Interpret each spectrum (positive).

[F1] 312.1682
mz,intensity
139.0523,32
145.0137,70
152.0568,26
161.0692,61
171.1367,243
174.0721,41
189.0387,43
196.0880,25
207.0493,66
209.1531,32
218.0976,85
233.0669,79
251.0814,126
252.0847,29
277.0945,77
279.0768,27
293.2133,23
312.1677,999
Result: No confident formula. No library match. Retention 5.0 min.

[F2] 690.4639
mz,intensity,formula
89.0587,46,C4H9O2+ (*CCOCCO)
133.0843,61,
171.1368,703,C10H19O2+ (*CCOC(=O)CCCCCCC)
172.1402,77,
177.1106,23,
673.4378,149,C32H65O14+ (NH3 lost)
674.4401,48,
690.4641,999,C32H68NO14+ precursor
Result: [M+NH4]+ of C32H64O14, probably CCCCCCCC(=O)OCCOCCOCCOCCOCCOCCOCCOCCOCCOCCOCCOCCO. Retention 5.0 min.
Ranked candidates for C32H64O14 [M+NH4]+: CCCCCCCC(=O)OCCOCCOCCOCCOCCOCCOCCOCCOCCOCCOCCOCCO, p=0.78 | other, p=0.22

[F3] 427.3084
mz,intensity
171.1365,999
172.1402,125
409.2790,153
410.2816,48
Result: Candidate ion formulas, none certain: C25H39N4O2+, score 0.25. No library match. Retention 4.9 min.

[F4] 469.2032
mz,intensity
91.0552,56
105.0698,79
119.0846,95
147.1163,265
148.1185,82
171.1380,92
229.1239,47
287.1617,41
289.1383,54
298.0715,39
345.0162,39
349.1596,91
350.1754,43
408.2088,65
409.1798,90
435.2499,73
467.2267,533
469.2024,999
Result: Ion formula probably C21H34NaO10+. This scan alone may not settle the call. Retention 4.9 min.

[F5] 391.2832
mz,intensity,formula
119.0841,78,
121.1011,59,C9H13+
133.0999,73,C10H13+
145.0991,70,
147.1173,99,C11H15+
159.1182,55,
161.1305,97,
185.1309,53,C14H17+
215.1765,79,
309.2562,90,C23H33+ (CH6O4 lost)
327.2670,359,C23H35O+ (CH2O2 + H2O lost)
337.2553,155,
355.2617,697,C24H35O2+ (2 H2O lost)
356.2651,126,
373.2710,999,C24H37O3+ (H2O lost)
374.2742,144,
389.2428,330,
391.2857,287,C24H39O4+ precursor
Result: Tentatively 12-Ketolithocholic acid, CC(CCC(=O)O)C1CCC2C3CCC4CC(O)CCC4(C)C3CC(=O)C12C or a related isomer (C24H38O4, [M+H]+). Class: Steroids and steroid derivatives. Retention 4.9 min.
Ranked candidates for C24H38O4 [M+H]+: 12-Ketolithocholic acid, CC(CCC(=O)O)C1CCC2C3CCC4CC(O)CCC4(C)C3CC(=O)C12C, p=0.12 | 3beta-Hydroxy-11-oxo-5beta-cholan-24-oic Acid, CC(CCC(=O)O)C1CCC2C3CCC4CC(O)CCC4(C)C3C(=O)CC12C, p=0.08 | CC(CCC(=O)O)C1CCC2C3CCC4CCCCC4(C)C3C(=O)C(O)C12C, p=0.04 | 3a,7k-chenodeoxy-cholic-acid, CC(CCC(=O)O)C1CCC2C3C(=O)CC4CC(O)CCC4(C)C3CCC12C, p=0.04 | other, p=0.72

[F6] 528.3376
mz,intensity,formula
103.0368,38,
147.0658,39,
171.1367,999,C10H19O2+
172.1424,77,
334.1807,35,
511.3109,79,C24H47O11+ (NH3 lost)
528.3348,335,C24H50NO11+ precursor
Result: Tentatively CCCCCCCC(=O)OCCOCCOCCOCCOCCOCCOCCOCC(=O)O (C24H46O11, [M+NH4]+). Retention 5.0 min.
Ranked candidates for C24H46O11 [M+NH4]+: CCCCCCCC(=O)OCCOCCOCCOCCOCCOCCOCCOCC(=O)O, p=0.59 | CCCCC(CC)C(=O)OCCOCCOCCOCCOCCOCCOCCOCC(=O)O, p=0.06 | other, p=0.35

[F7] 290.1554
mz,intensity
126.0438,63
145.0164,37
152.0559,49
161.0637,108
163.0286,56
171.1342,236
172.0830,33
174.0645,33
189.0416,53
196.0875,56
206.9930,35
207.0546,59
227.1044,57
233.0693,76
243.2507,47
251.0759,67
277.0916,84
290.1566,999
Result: No confident formula. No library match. Retention 4.9 min.

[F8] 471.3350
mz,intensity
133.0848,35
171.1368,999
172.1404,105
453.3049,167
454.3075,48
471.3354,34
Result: Candidate ion formulas, none certain: C27H43N4O3+, score 0.12. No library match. Retention 4.9 min.

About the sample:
Organism: Homo sapiens
Mass spectrometer: maXis
Study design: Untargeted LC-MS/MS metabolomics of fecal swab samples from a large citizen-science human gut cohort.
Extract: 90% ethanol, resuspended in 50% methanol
Material: feces
Study: AmericanGut3K dataset
